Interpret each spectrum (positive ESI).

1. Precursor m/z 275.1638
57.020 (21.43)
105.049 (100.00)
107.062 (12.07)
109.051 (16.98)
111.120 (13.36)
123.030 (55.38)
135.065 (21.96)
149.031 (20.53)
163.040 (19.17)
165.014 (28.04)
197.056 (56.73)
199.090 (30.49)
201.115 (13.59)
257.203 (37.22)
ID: No formula scored well. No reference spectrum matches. RT 20.3 min.

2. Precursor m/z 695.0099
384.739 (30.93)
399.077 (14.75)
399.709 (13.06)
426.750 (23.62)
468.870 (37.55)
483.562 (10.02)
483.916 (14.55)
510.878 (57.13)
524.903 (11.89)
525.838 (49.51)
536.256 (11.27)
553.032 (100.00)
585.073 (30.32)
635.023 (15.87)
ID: Likely inorganic or metal-containing ion. RT 20.3 min.

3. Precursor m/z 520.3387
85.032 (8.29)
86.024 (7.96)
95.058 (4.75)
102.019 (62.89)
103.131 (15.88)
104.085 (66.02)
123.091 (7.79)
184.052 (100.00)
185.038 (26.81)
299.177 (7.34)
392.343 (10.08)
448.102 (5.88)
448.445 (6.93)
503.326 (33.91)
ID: Ion formula probably C26H51NO7P+. A better scan would help confirm this. RT 20.3 min.
Peaks: m/z 86.024 C3H4NO2+ | m/z 102.019 C3H4NO3+ | m/z 299.177 C16H28O3P+

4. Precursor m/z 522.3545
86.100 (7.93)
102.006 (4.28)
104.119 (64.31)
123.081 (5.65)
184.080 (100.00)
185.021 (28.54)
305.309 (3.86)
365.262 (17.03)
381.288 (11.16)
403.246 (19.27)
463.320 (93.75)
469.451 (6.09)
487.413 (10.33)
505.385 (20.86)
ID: Ion formula probably C26H53NO7P+. A better scan would help confirm this. RT 20.3 min.

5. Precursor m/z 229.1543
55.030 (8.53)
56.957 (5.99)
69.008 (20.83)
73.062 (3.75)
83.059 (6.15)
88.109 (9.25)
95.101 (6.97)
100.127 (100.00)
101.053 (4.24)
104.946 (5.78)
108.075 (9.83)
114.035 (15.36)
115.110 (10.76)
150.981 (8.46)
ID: Ion formula probably C11H21N2O3+. A better scan would help confirm this. RT 20.3 min.

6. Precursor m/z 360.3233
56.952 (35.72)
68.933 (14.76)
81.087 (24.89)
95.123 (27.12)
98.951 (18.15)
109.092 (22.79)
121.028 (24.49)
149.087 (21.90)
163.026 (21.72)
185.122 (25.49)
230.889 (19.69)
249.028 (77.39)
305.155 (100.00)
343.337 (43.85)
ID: The ion is C22H43NNaO+. Another ion of the same compound would help confirm this. Much of the strong signal is not assigned to this ion. RT 20.3 min.

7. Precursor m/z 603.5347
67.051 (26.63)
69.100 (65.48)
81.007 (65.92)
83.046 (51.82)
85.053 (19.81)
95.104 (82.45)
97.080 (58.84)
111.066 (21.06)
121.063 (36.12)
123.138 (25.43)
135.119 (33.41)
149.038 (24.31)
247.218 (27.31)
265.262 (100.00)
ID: No formula scored well. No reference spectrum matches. RT 20.3 min.

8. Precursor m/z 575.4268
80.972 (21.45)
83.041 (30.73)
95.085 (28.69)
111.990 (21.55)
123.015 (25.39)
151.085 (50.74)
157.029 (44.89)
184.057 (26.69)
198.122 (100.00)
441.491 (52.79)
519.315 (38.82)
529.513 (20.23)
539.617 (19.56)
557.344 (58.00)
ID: No formula scored well. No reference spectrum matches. RT 20.3 min.

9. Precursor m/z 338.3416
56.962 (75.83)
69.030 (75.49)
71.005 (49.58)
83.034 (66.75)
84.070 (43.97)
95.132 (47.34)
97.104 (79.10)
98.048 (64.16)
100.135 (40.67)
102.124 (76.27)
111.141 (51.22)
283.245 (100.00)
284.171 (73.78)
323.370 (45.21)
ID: The ion is C22H44NO+. A better scan would help confirm this. Much of the strong signal is not assigned to this ion. RT 20.3 min.

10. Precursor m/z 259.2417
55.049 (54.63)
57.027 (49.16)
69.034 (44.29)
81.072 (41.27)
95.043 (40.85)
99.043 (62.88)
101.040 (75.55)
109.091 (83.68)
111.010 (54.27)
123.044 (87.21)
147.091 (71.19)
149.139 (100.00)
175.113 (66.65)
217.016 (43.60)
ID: No formula scored well. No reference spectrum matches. RT 20.4 min.

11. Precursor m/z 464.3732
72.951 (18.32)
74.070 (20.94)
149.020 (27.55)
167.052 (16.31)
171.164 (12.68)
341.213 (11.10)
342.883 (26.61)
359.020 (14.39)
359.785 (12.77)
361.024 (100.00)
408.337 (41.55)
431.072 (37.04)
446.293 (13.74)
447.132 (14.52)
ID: Ion formula probably C28H50NO4+. A better scan would help confirm this. Much of the strong signal is not assigned to this ion. RT 20.4 min.

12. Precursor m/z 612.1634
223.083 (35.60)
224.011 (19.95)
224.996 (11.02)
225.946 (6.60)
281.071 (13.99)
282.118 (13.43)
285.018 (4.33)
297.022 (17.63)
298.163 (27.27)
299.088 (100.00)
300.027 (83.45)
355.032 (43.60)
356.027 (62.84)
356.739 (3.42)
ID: Likely siloxane background ion. A better scan would help confirm this. RT 20.4 min.

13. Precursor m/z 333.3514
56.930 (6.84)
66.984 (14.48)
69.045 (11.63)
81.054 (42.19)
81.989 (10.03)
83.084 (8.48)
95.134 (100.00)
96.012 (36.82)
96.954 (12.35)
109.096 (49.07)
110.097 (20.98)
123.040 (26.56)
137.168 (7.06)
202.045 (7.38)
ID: The ion is C24H45+. A better scan would help confirm this. Much of the strong signal is not assigned to this ion. RT 20.4 min.

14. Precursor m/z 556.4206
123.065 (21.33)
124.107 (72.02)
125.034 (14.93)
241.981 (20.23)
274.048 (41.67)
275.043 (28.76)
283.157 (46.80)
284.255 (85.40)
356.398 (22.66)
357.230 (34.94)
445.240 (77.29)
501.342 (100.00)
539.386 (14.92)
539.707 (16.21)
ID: No formula scored well. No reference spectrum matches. RT 20.4 min.

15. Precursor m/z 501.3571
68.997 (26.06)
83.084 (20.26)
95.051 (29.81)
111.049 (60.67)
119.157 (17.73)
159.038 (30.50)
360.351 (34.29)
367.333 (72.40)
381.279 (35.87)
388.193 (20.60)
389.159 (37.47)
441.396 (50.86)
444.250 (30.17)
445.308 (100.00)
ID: Ion formula probably C31H49O5+. RT 20.4 min.

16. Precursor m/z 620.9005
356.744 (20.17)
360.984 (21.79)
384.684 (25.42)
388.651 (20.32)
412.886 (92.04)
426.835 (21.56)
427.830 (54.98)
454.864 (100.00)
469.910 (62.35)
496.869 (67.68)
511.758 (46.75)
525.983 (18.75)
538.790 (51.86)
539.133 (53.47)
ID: Likely inorganic or metal-containing ion. RT 20.4 min.

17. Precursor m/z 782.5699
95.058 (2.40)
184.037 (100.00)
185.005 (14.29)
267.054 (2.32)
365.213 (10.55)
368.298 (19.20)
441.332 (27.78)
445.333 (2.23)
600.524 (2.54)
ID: Likely the lipid PC 36:4 (C44H80NO8P, [M+H]+). RT 20.4 min.
Peaks: m/z 184.037 C4H11NO5P+ | m/z 365.213 C27H27N+• | m/z 441.332 C22H50O6P+

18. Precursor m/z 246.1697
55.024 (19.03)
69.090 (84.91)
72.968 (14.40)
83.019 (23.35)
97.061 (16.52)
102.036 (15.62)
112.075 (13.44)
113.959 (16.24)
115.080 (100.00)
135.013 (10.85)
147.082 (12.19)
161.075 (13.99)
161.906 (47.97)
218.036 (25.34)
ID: Ion formula probably C12H24NO4+. Much of the strong signal is not assigned to this ion. RT 20.4 min.

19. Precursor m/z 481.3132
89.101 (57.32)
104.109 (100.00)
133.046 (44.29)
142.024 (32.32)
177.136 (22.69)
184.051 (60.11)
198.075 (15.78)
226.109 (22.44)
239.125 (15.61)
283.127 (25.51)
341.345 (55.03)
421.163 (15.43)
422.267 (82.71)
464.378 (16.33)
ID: No formula scored well. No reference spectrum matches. RT 20.4 min.

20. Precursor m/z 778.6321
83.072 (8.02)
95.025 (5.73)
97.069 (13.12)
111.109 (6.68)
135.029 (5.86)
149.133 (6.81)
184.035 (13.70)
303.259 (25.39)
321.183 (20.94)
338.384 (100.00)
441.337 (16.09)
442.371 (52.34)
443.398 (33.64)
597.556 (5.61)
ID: Ion formula probably C43H89NO8P+. Much of the strong signal is not assigned to this ion. RT 20.4 min.

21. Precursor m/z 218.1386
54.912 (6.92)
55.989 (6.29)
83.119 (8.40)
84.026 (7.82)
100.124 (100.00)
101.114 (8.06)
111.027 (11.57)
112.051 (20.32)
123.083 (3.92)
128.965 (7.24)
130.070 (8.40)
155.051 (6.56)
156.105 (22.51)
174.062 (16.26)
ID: Ion formula probably C10H20NO4+. RT 20.4 min.

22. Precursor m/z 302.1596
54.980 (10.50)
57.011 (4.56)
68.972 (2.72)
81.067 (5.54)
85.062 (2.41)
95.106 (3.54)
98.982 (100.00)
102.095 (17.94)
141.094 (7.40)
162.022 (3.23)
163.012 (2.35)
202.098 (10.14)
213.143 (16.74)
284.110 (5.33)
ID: Ion formula probably C14H24NO6+. A better scan would help confirm this. Much of the strong signal is not assigned to this ion. RT 20.4 min.

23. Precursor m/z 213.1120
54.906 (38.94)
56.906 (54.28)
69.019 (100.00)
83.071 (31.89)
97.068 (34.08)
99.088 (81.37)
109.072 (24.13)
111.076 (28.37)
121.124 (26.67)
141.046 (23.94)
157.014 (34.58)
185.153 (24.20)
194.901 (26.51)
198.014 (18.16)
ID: Ion formula probably C11H17O4+. This spectrum alone may not be enough to confirm it. Much of the strong signal is not assigned to this ion. RT 20.4 min.

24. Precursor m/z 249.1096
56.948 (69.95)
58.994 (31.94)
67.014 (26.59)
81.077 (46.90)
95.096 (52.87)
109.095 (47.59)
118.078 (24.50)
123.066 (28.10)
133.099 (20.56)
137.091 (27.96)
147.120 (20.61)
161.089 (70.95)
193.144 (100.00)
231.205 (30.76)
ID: The ion is C12H18NaO4+. Another ion of the same compound would help confirm this. Much of the strong signal is not assigned to this ion. RT 20.4 min.

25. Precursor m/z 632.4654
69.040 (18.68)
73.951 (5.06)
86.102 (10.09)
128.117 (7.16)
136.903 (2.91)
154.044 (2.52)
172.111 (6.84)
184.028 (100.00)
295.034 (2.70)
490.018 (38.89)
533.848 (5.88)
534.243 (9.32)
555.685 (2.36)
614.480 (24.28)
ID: Ion formula probably C34H67NO7P+. Another ion of the same compound would help confirm this. RT 20.4 min.
Peaks: m/z 172.111 C12H14N+ | m/z 184.028 C8H9O3P+•

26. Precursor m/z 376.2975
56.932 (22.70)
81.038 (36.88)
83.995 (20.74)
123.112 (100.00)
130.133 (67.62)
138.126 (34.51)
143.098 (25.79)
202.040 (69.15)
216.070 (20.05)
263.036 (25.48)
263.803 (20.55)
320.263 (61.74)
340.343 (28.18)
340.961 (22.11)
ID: No formula scored well. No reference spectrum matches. RT 20.4 min.

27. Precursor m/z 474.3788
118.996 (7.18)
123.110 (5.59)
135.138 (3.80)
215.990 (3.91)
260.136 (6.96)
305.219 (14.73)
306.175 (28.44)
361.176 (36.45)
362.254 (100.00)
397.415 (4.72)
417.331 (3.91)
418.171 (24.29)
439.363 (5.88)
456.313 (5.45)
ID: Ion formula probably C26H52NO6+. RT 20.4 min.
Peaks: m/z 362.254 C18H36NO6+

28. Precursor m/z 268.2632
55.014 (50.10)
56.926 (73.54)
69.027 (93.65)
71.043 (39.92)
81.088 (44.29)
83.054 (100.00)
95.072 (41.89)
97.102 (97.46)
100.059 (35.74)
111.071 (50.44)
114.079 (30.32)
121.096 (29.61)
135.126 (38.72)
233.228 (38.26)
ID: The ion is C17H34NO+. A better scan would help confirm this. Much of the strong signal is not assigned to this ion. RT 20.4 min.

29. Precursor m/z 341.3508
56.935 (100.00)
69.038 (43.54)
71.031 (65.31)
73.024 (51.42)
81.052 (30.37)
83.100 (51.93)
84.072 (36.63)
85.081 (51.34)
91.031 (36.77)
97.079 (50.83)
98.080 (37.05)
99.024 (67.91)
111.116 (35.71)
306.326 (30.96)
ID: No formula scored well. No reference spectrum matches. RT 20.4 min.

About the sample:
Source: Homo sapiens
Acquired on: Orbitrap Eclipse
Study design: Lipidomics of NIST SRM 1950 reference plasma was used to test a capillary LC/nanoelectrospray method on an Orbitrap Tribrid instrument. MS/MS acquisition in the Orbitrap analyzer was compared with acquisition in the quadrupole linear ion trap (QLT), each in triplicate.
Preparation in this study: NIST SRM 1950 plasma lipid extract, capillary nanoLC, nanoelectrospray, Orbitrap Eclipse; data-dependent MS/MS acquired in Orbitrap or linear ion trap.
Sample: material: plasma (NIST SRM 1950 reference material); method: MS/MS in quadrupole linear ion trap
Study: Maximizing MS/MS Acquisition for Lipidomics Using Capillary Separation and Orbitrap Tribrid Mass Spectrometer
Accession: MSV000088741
